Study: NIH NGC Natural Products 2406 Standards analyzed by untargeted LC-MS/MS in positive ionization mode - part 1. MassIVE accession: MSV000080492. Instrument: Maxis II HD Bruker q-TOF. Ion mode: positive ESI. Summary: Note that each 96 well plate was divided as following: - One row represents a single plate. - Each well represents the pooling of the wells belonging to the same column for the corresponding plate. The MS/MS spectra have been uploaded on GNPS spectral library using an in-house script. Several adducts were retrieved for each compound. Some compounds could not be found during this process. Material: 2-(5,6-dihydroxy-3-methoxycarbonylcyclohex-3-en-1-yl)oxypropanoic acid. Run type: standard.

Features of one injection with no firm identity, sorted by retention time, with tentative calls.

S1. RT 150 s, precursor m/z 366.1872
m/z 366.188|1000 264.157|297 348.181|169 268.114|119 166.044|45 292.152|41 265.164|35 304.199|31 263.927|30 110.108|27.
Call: [M+Na]+ of C17H29NO6, probably CCC=C(C)C(O)C(C)C(=O)NCC(=O)C(C)C(O)C(C)C(=O)O.
Structure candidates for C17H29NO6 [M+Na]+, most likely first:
0.77 CCC=C(C)C(O)C(C)C(=O)NCC(=O)C(C)C(O)C(C)C(=O)O
0.23 other
Assigned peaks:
265.164 = C12H25O6+
268.114 = C11H19NNaO5+ (loss of C6H10O)
348.181 = C17H27NNaO5+ (loss of H2O)
366.188 = C17H29NNaO6+ (precursor)

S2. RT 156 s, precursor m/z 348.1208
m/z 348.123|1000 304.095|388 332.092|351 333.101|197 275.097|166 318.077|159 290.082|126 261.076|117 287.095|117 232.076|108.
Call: Tentatively Nitidine, COc1cc2c[n+](C)c3c4cc5c(cc4ccc3c2cc1OC)OCO5 (C21H18NO4, [M]+).
Structure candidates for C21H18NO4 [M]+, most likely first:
0.69 Nitidine, COc1cc2c[n+](C)c3c4cc5c(cc4ccc3c2cc1OC)OCO5
0.13 Chelerythrine, COc1ccc2c(c[n+](C)c3c4cc5c(cc4ccc23)OCO5)c1OC
0.07 COc1cc2ccc3c4cc5c(cc4c[n+](C)c3c2cc1OC)OCO5
0.11 other
Assigned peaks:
232.076 = C16H10NO+
290.082 = C18H12NO3+ (loss of C3H6O)
304.095 = C19H14NO3+ (loss of C2H4O)
318.077 = C19H12NO4+ (loss of C2H6)
332.092 = C20H14NO4+ (loss of CH4)
348.123 = C21H18NO4+ (precursor)

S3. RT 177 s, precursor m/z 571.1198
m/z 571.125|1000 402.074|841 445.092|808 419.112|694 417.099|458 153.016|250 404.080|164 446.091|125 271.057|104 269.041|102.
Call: Ion formula probably C31H23O11+.
Structure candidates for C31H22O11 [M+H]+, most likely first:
0.23 COc1cc(O)c(C2C(=O)c3c(O)cc(O)cc3OC2c2ccc(O)c(O)c2)c2oc(-c3ccc(O)cc3)cc(=O)c12
0.14 COc1ccc(-c2cc(=O)c3c(O)cc(O)c(C4C(=O)c5c(O)cc(O)cc5OC4c4ccc(O)cc4)c3o2)cc1O
0.14 COc1cc(-c2cc(=O)c3c(O)cc(O)c(C4C(=O)c5c(O)cc(O)cc5OC4c4ccc(O)cc4)c3o2)ccc1O
0.49 other
Assigned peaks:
417.099 = C24H17O7+
419.112 = C24H19O7+
445.092 = C25H17O8+
571.125 = C31H23O11+ (precursor)

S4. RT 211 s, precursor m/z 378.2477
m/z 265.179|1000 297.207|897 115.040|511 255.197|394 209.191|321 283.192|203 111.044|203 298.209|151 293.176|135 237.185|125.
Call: Likely CCCCCCCCCCC(C(=O)O)C(O)(CCC(=O)OC)C(=O)O or a close isomer (C18H32O7, [M+NH4]+).
Structure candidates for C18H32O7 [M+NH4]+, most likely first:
0.76 CCCCCCCCCCC(C(=O)O)C(O)(CCC(=O)OC)C(=O)O
0.24 other
Assigned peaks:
111.044 = C6H7O2+
115.040 = C5H7O3+
209.191 = C14H25O+
237.185 = C15H25O2+
255.197 = C15H27O3+
265.179 = C16H25O3+
283.192 = C16H27O4+ (loss of C2H9NO3)
293.176 = C17H25O4+ (loss of CH11NO3)
297.207 = C17H29O4+ (loss of CH7NO3)

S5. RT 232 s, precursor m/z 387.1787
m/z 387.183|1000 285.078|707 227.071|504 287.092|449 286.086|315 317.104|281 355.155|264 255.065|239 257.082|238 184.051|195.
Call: Tentatively (+)Gomisin-M2, COc1cc2c(c(OC)c1OC)-c1c(cc3c(c1O)OCO3)CC(C)C(C)C2 or a related isomer (C22H26O6, [M+H]+).
Structure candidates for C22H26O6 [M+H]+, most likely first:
0.18 Gomisin L2, COc1c(O)cc2c(c1OC)-c1c(cc3c(c1OC)OCO3)CC(C)C(C)C2
0.10 (+)Gomisin-M2, COc1cc2c(c(OC)c1OC)-c1c(cc3c(c1O)OCO3)CC(C)C(C)C2
0.08 Schisanhenol B, COc1cc2c(c(O)c1OC)-c1c(cc3c(c1OC)OCO3)CC(C)C(C)C2
0.64 other
Assigned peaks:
227.071 = C14H11O3+
255.065 = C15H11O4+
257.082 = C15H13O4+
285.078 = C16H13O5+
287.092 = C16H15O5+
317.104 = C17H17O6+ (loss of C5H10)
355.155 = C21H23O5+ (loss of CH4O)
387.183 = C22H27O6+ (precursor)

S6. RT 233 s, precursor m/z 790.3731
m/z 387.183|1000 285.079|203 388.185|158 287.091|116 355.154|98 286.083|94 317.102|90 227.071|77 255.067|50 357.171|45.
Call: Ion C44H56NO12+, likely [2M+NH4]+ of C22H26O6; structure open. Another ion of the same compound would help confirm this.
Assigned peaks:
227.071 = C14H11O3+
255.067 = C15H11O4+
285.079 = C9H17O10+
287.091 = C16H15O5+
317.102 = C17H17O6+
355.154 = C21H23O5+
357.171 = C21H25O5+

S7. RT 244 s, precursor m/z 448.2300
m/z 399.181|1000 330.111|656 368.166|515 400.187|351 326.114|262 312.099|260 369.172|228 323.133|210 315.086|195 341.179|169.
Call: Ion formula probably C24H34NO7+.
Assigned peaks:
368.166 = C18H26NO7+ (loss of C6H8)
399.181 = C23H27O6+ (loss of CH7NO)

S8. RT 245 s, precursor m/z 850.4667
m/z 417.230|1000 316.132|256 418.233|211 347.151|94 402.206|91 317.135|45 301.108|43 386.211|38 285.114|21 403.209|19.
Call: Tentatively schisandrin A, COc1cc2c(c(OC)c1OC)-c1c(cc(OC)c(OC)c1OC)CC(C)C(C)C2 or a related isomer (C24H32O6, [2M+NH4]+). Another ion of the same compound would help confirm this.
Assigned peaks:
301.108 = C17H17O5+
316.132 = C21H18NO2+
402.206 = C26H28NO3+
